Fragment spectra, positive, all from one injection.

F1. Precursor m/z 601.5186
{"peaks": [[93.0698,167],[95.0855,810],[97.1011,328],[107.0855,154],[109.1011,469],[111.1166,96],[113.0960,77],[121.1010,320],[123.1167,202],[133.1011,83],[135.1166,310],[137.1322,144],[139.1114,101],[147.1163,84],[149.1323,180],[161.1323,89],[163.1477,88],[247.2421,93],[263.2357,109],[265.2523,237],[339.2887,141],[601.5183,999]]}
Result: Likely formula C39H70O5 ([M+H-H2O]+, ion C39H69O4+). Retention 48.4 min.
Assigned peaks: 601.5183: C39H69O4+ (precursor); 339.2887: C21H39O3+; 265.2523: C18H33O+; 263.2357: C18H31O+; 247.2421: C18H31+; 163.1477: C12H19+; 161.1323: C12H17+; 149.1323: C11H17+; 147.1163: C11H15+; 139.1114: C9H15O+; 137.1322: C10H17+; 135.1166: C10H15+; 133.1011: C10H13+; 123.1167: C9H15+; 121.1010: C9H13+; 113.0960: C7H13O+; 111.1166: C8H15+; 109.1011: C8H13+; 107.0855: C8H11+; 97.1011: C7H13+; 95.0855: C7H11+; 93.0698: C7H9+

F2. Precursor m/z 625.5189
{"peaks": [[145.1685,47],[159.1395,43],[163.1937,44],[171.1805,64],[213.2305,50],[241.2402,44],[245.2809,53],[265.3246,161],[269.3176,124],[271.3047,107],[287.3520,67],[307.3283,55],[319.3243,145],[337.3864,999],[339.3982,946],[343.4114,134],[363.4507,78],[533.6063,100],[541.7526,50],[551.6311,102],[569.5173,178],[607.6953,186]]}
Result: Ion formula C41H69O4+; adduct and structure open. A better scan would help confirm this. Some main peaks are unassigned, so the spectrum may be mixed. Retention 48.5 min.

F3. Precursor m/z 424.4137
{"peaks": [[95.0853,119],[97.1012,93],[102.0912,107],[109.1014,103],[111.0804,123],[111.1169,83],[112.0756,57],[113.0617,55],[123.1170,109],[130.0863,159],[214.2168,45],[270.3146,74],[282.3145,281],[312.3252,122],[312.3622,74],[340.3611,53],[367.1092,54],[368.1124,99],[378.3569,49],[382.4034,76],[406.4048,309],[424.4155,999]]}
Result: Tentative composition C27H54NO2+. A better scan would help confirm this. Retention 48.5 min.
Assigned peaks: 424.4155: C27H54NO2+ (precursor); 406.4048: C27H52NO+ (loss of H2O); 382.4034: C25H52NO+ (loss of C2H2O); 312.3622: C21H46N+ (loss of C6H8O2); 312.3252: C20H42NO+ (loss of C7H12O); 282.3145: C19H40N+ (loss of C8H14O2); 270.3146: C18H40N+ (loss of C9H14O2); 214.2168: C13H28NO+; 130.0863: C6H12NO2+; 123.1170: C9H15+; 112.0756: C6H10NO+; 111.1169: C8H15+; 111.0804: C7H11O+; 109.1014: C8H13+; 102.0912: C5H12NO+; 97.1012: C7H13+; 95.0853: C7H11+

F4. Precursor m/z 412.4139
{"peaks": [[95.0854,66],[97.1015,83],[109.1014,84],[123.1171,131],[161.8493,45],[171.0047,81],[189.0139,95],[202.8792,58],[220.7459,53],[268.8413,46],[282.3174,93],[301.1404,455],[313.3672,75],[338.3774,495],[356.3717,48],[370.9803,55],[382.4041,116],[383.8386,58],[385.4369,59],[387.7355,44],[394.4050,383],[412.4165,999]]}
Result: Likely formula C26H53NO2 ([M+H]+, ion C26H54NO2+). A better scan would help confirm this. Retention 48.6 min.
Assigned peaks: 412.4165: C26H54NO2+ (precursor); 394.4050: C26H52NO+ (loss of H2O); 382.4041: C25H52NO+ (loss of CH2O); 338.3774: C23H48N+ (loss of C3H6O2); 123.1171: C9H15+; 109.1014: C8H13+; 97.1015: C7H13+; 95.0854: C7H11+

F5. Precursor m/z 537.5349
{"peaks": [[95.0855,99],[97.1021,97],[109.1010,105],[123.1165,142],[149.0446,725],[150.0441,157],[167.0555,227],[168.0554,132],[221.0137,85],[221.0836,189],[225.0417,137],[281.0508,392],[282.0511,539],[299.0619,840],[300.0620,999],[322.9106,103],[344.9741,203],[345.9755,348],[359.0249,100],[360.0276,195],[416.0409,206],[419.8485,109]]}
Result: By mass alone: 168.0554 C10H6N3+, 123.1165 C9H15+, 109.1010 C8H13+, 95.0855 C7H11+. Retention 48.8 min.

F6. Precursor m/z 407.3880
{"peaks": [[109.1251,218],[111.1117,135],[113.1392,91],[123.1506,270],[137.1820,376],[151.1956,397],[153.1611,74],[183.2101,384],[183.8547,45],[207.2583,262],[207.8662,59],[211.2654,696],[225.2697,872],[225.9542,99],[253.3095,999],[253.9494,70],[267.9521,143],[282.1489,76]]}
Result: Ion formula C27H51O2+; adduct and structure open. A better scan would help confirm this. Some main peaks are unassigned, so the spectrum may be mixed. Retention 48.9 min.

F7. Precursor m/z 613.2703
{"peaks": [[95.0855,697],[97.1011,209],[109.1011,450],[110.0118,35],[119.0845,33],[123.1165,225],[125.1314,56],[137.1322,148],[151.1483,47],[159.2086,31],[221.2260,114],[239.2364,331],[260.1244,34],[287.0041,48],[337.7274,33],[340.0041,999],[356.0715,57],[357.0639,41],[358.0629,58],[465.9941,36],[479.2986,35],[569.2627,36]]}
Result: By mass alone: 137.1322 C10H17+, 123.1165 C9H15+, 109.1011 C8H13+, 97.1011 C7H13+, 95.0855 C7H11+. Retention 49.1 min.

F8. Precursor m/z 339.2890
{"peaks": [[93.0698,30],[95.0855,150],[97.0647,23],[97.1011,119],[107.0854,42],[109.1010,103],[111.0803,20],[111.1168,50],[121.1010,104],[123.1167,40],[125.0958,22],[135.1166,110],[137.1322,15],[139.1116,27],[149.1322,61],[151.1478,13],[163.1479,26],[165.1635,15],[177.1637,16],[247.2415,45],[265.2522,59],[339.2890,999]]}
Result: Likely formula C21H40O4 ([M+H-H2O]+, ion C21H39O3+). Retention 49.4 min.
Assigned peaks: 339.2890: C21H39O3+ (precursor); 265.2522: C18H33O+ (loss of C3H6O2); 247.2415: C18H31+ (loss of C3H8O3); 177.1637: C13H21+ (loss of C8H18O3); 165.1635: C12H21+ (loss of C9H18O3); 163.1479: C12H19+ (loss of C9H20O3); 151.1478: C11H19+ (loss of C10H20O3); 149.1322: C11H17+ (loss of C10H22O3); 139.1116: C9H15O+; 137.1322: C10H17+; 135.1166: C10H15+; 125.0958: C8H13O+; 123.1167: C9H15+; 121.1010: C9H13+; 111.1168: C8H15+; 111.0803: C7H11O+; 109.1010: C8H13+; 107.0854: C8H11+; 97.1011: C7H13+; 97.0647: C6H9O+; 95.0855: C7H11+; 93.0698: C7H9+

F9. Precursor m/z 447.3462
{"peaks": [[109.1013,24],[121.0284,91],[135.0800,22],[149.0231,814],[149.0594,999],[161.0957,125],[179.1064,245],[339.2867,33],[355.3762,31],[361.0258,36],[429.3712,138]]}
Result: Tentative composition C28H47O4+. Retention 49.4 min.
Assigned peaks: 179.1064: C11H15O2+; 161.0957: C11H13O+; 149.0594: C9H9O2+; 149.0231: C8H5O3+; 121.0284: C7H5O2+

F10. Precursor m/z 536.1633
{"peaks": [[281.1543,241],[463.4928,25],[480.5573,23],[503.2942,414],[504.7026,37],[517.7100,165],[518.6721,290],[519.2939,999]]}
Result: Reads as siloxane background ion. A better scan would help confirm this. Retention 49.5 min.

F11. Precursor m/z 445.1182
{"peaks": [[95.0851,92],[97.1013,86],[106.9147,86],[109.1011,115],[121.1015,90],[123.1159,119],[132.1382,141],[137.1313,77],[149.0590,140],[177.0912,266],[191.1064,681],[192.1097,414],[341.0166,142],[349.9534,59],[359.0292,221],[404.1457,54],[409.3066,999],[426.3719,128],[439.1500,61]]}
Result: By mass alone: 132.1382 C7H18NO+, 123.1159 C9H15+, 121.1015 C9H13+, 109.1011 C8H13+, 97.1013 C7H13+, 95.0851 C7H11+. Retention 49.5 min.

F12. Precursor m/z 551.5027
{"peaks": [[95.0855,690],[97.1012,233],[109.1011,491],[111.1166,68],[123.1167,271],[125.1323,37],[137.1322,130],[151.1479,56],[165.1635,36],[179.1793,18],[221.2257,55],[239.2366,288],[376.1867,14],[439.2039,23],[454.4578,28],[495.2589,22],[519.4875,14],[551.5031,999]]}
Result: Ion formula C35H67O4+; adduct and structure open. Class: Glycerolipids. Retention 49.6 min.
Assigned peaks: 551.5031: C35H67O4+ (precursor); 239.2366: C16H31O+; 221.2257: C16H29+; 165.1635: C12H21+; 151.1479: C11H19+; 137.1322: C10H17+; 125.1323: C9H17+; 123.1167: C9H15+; 111.1166: C8H15+; 109.1011: C8H13+; 97.1012: C7H13+; 95.0855: C7H11+

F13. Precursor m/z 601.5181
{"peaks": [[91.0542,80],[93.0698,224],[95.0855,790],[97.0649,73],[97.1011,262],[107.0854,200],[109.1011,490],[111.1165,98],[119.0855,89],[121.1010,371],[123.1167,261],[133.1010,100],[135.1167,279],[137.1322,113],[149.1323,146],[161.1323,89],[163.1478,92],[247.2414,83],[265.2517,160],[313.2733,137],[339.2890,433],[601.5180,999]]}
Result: Likely formula C39H70O5 ([M+H-H2O]+, ion C39H69O4+). Retention 49.7 min.
Assigned peaks: 601.5180: C39H69O4+ (precursor); 339.2890: C21H39O3+; 313.2733: C19H37O3+; 265.2517: C18H33O+; 247.2414: C18H31+; 163.1478: C12H19+; 161.1323: C12H17+; 149.1323: C11H17+; 137.1322: C10H17+; 135.1167: C10H15+; 133.1010: C10H13+; 123.1167: C9H15+; 121.1010: C9H13+; 119.0855: C9H11+; 111.1165: C8H15+; 109.1011: C8H13+; 107.0854: C8H11+; 97.1011: C7H13+; 97.0649: C6H9O+; 95.0855: C7H11+; 93.0698: C7H9+; 91.0542: C7H7+

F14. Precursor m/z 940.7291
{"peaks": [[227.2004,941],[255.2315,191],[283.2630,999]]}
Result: Tentatively CCCCCCCCCCCCCCCC(=O)OCCOCCOCCOCCOCCOCCOCCOCCOCCOCCOCCOC(=O)CCCCCCCCCCC or a related isomer (C50H98O14, [M+NH4]+). Class: Glycerolipids. Retention 49.7 min.
Assigned peaks: 283.2630: C18H35O2+; 255.2315: C16H31O2+; 227.2004: C14H27O2+
Chance of each structure for C50H98O14 [M+NH4]+: CCCCCCCCCCCCCCCC(=O)OCCOCCOCCOCCOCCOCCOCCOCCOCCOCCOCCOC(=O)CCCCCCCCCCC (0.63); something else (0.37)

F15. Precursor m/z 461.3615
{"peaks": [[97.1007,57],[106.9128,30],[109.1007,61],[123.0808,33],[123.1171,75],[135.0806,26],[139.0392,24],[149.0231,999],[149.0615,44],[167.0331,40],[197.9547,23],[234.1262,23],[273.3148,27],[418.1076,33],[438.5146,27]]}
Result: Tentatively 1-O-decyl 2-O-(9-methyldecyl) benzene-1,2-dicarboxylate, CCCCCCCCCCOC(=O)c1ccccc1C(=O)OCCCCCCCCC(C)C or a related isomer (C29H48O4, [M+H]+). Class: Benzene and substituted derivatives. Retention 49.7 min.
Assigned peaks: 167.0331: C8H7O4+; 149.0231: C8H5O3+; 123.1171: C9H15+; 109.1007: C8H13+; 97.1007: C7H13+
Chance of each structure for C29H48O4 [M+H]+: 1-O-decyl 2-O-undecyl benzene-1,2-dicarboxylate, CCCCCCCCCCCOC(=O)c1ccccc1C(=O)OCCCCCCCCCC (0.25); CCCCCCCCCCCCCCOC(=O)c1ccccc1C(=O)OC(C(C)C)C(C)C (0.04); 2-O-heptan-2-yl 1-O-tetradecyl benzene-1,2-dicarboxylate, CCCCCCCCCCCCCCOC(=O)c1ccccc1C(=O)OC(C)CCCCC (0.03); 1-O-decyl 2-O-(9-methyldecyl) benzene-1,2-dicarboxylate, CCCCCCCCCCOC(=O)c1ccccc1C(=O)OCCCCCCCCC(C)C (0.03); something else (0.65)

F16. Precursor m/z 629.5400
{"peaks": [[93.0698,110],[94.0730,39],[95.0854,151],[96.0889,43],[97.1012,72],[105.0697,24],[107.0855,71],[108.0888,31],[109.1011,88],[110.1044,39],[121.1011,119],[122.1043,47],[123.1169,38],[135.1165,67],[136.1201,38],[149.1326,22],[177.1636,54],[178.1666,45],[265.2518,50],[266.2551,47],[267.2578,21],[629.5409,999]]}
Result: By mass alone: 149.1326 C11H17+, 135.1165 C10H15+, 123.1169 C9H15+, 121.1011 C9H13+, 109.1011 C8H13+, 107.0855 C8H11+, 105.0697 C8H9+, 97.1012 C7H13+, 95.0854 C7H11+, 93.0698 C7H9+. Retention 49.8 min.

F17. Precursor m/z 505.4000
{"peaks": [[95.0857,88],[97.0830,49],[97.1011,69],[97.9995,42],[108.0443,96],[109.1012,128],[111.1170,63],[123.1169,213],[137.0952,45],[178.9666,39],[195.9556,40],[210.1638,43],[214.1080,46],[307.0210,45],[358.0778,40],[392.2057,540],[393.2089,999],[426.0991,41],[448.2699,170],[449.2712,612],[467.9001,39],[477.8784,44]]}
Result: By mass alone: 123.1169 C9H15+, 111.1170 C8H15+, 109.1012 C8H13+, 97.1011 C7H13+, 95.0857 C7H11+. Retention 49.9 min.

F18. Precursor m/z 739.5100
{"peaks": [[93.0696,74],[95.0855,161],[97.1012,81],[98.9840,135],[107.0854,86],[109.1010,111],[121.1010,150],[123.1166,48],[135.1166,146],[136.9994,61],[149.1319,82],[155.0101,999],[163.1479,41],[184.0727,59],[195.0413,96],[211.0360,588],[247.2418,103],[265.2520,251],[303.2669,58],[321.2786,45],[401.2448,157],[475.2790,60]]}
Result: Formula candidates: C38H76O11P+ 0.31; C43H72NaO8+ 0.09. By mass alone: 149.1319 C11H17+, 135.1166 C10H15+, 121.1010 C9H13+, 109.1010 C8H13+, 107.0854 C8H11+, 97.1012 C7H13+, 95.0855 C7H11+, 93.0696 C7H9+. Retention 50.1 min.

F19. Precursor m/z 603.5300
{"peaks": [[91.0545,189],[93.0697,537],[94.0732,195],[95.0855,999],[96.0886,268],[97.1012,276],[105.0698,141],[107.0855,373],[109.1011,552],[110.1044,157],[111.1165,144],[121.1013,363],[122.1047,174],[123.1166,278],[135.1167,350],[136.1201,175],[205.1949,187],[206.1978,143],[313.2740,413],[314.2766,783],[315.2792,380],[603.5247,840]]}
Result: By mass alone: 135.1167 C10H15+, 123.1166 C9H15+, 121.1013 C9H13+, 111.1165 C8H15+, 109.1011 C8H13+, 107.0855 C8H11+, 105.0698 C8H9+, 97.1012 C7H13+, 95.0855 C7H11+, 93.0697 C7H9+, 91.0545 C7H7+. Retention 50.1 min.

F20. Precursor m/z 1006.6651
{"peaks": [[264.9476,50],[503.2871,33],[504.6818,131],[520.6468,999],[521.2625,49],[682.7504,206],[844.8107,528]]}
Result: Ion formula C52H96NO17+; adduct and structure open. A better scan would help confirm this. Some main peaks are unassigned, so the spectrum may be mixed. Retention 50.3 min.

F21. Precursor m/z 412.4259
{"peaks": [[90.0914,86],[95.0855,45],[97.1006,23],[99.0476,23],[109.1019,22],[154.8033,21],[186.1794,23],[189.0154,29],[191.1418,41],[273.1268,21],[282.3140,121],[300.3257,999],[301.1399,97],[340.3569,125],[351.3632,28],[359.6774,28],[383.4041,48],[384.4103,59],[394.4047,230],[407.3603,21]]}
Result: Formula candidates: C25H54N3O+ 0.22. By mass alone: 90.0914 C4H12NO+. Retention 50.3 min.

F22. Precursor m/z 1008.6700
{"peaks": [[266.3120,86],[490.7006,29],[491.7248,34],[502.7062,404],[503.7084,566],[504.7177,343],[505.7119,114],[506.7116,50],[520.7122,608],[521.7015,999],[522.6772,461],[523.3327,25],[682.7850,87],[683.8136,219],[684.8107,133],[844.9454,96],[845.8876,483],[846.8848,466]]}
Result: Tentative composition C52H96NO17+. The selected precursor is its M+2 isotope peak. Retention 50.4 min.

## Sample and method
Source: Homo sapiens
Mass spectrometer: LTQ Orbitrap Velos
Preparation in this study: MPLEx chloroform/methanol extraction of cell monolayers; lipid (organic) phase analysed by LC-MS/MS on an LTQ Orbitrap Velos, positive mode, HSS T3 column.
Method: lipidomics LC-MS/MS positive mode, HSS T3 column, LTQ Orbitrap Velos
Treatment: icMERS-CoV infection
Time: 48 h
Material: primary human airway epithelial cells
Title: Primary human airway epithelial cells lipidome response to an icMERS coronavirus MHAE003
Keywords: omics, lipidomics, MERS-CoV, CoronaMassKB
